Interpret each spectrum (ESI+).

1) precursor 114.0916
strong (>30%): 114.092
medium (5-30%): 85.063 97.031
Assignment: Tentative composition C6H12NO+. This scan alone may not settle the call. Elutes at 1.2 min.

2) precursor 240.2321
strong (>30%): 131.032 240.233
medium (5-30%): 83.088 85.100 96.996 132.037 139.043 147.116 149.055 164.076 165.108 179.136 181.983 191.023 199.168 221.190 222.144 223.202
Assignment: Tentative composition C15H30NO+. This scan alone may not settle the call. Elutes at 1.0 min.

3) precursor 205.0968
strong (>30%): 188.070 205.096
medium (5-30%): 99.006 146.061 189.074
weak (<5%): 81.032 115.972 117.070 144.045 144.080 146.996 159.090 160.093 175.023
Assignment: Likely Tryptophan, NC(Cc1c[nH]c2ccccc12)C(=O)O (C11H12N2O2, [M+H]+). Class: Indoles and derivatives. Elutes at 1.5 min.
Candidates for C11H12N2O2 [M+H]+, with the chance of each: Tryptophan, NC(Cc1c[nH]c2ccccc12)C(=O)O (0.77) | not listed (0.23)
Fragment ions: 205.096 precursor | 188.070 C11H10NO2+ loss of NH3 | 146.061 C9H8NO+ loss of C2H5NO

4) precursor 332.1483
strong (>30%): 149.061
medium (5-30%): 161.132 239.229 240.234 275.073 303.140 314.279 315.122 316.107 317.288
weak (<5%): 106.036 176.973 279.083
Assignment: Tentative composition C18H22NO5+. Some main peaks are unassigned, so the spectrum may be mixed. Elutes at 1.0 min.

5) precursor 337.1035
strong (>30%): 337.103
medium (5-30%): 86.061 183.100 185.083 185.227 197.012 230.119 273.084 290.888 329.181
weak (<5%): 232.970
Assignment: Tentative composition C18H18NaO5+. Another ion of the same compound would help confirm this. Elutes at 1.2 min.

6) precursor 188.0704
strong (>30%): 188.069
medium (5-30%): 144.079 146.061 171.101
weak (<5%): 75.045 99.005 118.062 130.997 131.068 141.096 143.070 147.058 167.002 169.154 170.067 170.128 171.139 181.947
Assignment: The ion is C11H10NO2+. Elutes at 1.4 min.

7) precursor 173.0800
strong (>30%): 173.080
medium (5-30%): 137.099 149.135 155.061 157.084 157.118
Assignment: Tentative composition C8H13O4+. Elutes at 1.1 min.

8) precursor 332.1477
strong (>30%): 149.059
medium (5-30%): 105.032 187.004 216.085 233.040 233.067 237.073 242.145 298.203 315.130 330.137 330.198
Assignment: Tentative composition C18H22NO5+. Elutes at 1.1 min.
Candidates for C18H18O5 [M+NH4]+, with the chance of each: Diethylene glycol dibenzoate, O=C(OCCOCCOC(=O)c1ccccc1)c1ccccc1 (0.29) | not listed (0.71)
Fragment ions: 216.085 C9H14NO5+ | 149.059 C9H9O2+

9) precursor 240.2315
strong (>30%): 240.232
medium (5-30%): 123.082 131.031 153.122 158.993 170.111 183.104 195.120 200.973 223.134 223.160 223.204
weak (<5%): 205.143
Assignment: Tentative composition C15H30NO+. Elutes at 1.5 min.

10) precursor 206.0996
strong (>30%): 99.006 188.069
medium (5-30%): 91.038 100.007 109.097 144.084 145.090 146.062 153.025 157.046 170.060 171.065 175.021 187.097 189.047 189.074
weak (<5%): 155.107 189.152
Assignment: Tentative composition C11H13N2O2+. The selected precursor is its M+1 isotope peak. Elutes at 1.1 min.

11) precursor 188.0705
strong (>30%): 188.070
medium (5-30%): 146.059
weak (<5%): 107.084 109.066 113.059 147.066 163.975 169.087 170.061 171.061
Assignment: The ion is C11H10NO2+. Elutes at 1.4 min.

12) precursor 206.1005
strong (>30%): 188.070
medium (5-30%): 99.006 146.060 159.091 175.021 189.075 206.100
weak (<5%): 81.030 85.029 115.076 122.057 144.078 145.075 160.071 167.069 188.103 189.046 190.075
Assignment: Likely Tryptophan, NC(Cc1c[nH]c2ccccc12)C(=O)O (C11H12N2O2, [M+H]+). The selected precursor is its M+1 isotope peak. Elutes at 1.4 min.

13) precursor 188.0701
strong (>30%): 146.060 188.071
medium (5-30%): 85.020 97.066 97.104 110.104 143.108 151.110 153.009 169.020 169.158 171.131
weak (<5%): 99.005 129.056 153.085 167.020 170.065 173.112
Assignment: Tentative composition C11H10NO2+. Elutes at 1.4 min.

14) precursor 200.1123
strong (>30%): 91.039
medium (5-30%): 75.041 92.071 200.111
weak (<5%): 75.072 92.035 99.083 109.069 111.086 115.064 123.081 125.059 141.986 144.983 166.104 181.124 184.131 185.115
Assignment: Likely formula C6H14O6 ([M+NH4]+, ion C6H18NO6+). This scan alone may not settle the call. Elutes at 1.4 min.
Fragment ions: 200.111 precursor | 91.039 C3H7O3+

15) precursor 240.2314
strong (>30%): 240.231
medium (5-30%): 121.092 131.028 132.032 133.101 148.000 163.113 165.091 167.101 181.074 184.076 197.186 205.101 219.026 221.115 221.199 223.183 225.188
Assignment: Tentative composition C15H30NO+. This scan alone may not settle the call. Elutes at 1.1 min.

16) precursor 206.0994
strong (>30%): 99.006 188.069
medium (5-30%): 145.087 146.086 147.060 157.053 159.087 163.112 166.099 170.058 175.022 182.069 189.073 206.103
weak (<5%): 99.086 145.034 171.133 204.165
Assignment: Tentative composition C11H13N2O2+. The selected precursor is its M+1 isotope peak. Elutes at 1.1 min.

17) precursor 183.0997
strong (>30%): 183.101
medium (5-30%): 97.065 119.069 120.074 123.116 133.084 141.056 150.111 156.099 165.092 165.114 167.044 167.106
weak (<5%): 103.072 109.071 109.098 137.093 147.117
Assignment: Tentative composition C10H15O3+. This scan alone may not settle the call. Elutes at 1.3 min.

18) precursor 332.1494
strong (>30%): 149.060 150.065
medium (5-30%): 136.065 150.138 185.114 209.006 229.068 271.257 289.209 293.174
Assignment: Tentative composition C18H22NO5+. Some main peaks are unassigned, so the spectrum may be mixed. Elutes at 1.2 min.

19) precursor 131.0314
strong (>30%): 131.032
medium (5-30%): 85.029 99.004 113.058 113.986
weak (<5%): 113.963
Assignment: Neutral losses: CH4O to 99.004. Elutes at 1.0 min.

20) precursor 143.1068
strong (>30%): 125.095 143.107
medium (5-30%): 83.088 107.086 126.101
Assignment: Likely formula C8H14O2 ([M+H]+, ion C8H15O2+). Elutes at 1.5 min.
Candidates for C8H14O2 [M+H]+, with the chance of each: gamma-Octanolactone, CCCCC1CCC(=O)O1 (0.12) | 4,4-dimethyloxepan-2-one, CC1(C)CCCOC(=O)C1 (0.07) | not listed (0.81)
Fragment ions: 143.107 precursor | 125.095 C8H13O+ loss of H2O | 107.086 C8H11+ loss of 2 H2O

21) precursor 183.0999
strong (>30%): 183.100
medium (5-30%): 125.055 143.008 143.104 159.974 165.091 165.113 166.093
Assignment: Tentative composition C10H15O3+. This scan alone may not settle the call. Elutes at 1.4 min.

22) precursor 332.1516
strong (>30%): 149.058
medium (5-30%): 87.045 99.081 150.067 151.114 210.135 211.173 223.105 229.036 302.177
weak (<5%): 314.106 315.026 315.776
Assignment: The ion is C18H22NO5+. This scan alone may not settle the call. Elutes at 1.1 min.
Fragment ions: 149.058 C9H9O2+ | 99.081 C6H11O+

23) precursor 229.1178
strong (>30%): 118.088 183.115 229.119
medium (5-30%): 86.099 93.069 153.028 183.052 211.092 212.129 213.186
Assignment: The ion is C10H17N2O4+. Elutes at 1.5 min.

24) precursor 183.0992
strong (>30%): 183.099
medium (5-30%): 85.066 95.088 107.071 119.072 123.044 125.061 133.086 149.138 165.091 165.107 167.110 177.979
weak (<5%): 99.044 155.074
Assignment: Tentative composition C6H11N6O+. This scan alone may not settle the call. Elutes at 1.4 min.

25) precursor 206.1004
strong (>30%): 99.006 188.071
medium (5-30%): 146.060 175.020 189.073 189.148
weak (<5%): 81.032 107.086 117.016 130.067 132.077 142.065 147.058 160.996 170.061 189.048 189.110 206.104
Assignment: Likely Tryptophan, NC(Cc1c[nH]c2ccccc12)C(=O)O (C11H12N2O2, [M+H]+). The selected precursor is its M+1 isotope peak. Elutes at 1.2 min.

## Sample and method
Organism or sample type: Homo sapiens
MS platform: maXis
Preparation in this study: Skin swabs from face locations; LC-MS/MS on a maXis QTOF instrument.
Treatment: Colgate facial cleanser
Time: day 1, 24 hours after first use
Material: facial skin swab
Title: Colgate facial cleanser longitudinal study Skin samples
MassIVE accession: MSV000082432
